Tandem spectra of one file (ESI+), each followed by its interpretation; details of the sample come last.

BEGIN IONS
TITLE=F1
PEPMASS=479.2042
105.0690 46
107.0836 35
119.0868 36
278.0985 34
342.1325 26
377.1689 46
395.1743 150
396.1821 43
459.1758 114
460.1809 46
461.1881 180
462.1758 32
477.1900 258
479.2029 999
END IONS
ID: Mass differences fit NH3 to 462.1758, H2O to 461.1881. Ranked ion formulas (unconfirmed): C23H31N2O9+ (score 0.22, explains 90%); C24H35N2O4S2+ (score 0.18, explains 93%). Observed at 15.0 min.

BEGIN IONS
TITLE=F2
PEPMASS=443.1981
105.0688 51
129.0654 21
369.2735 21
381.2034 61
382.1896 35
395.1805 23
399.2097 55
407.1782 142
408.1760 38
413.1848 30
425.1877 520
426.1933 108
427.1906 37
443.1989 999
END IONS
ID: Mass differences fit H2O to 425.1877, 2 H2O to 407.1782, CO2 to 399.2097. Ranked ion formulas (unconfirmed): C24H31N2O4S+ (score 0.10, explains 81%). Observed at 15.1 min.

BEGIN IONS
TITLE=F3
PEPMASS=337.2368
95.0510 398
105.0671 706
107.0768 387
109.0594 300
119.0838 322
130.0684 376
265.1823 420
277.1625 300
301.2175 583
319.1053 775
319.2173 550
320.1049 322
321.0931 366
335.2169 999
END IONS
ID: Tentative composition C20H33O4+. Some main peaks are unassigned, so the spectrum may be mixed. Observed at 15.1 min.

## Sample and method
Sample origin: Streptomyces
Acquired on: micrOTOF-Q II
Preparation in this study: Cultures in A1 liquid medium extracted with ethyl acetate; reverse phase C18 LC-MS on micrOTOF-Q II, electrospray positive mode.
Setting: deep sea
Medium: A1 liquid medium
Insecticidal activity class: C
Method: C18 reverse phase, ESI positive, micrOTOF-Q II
Material: bacterial culture extract
Extract: ethyl acetate
Data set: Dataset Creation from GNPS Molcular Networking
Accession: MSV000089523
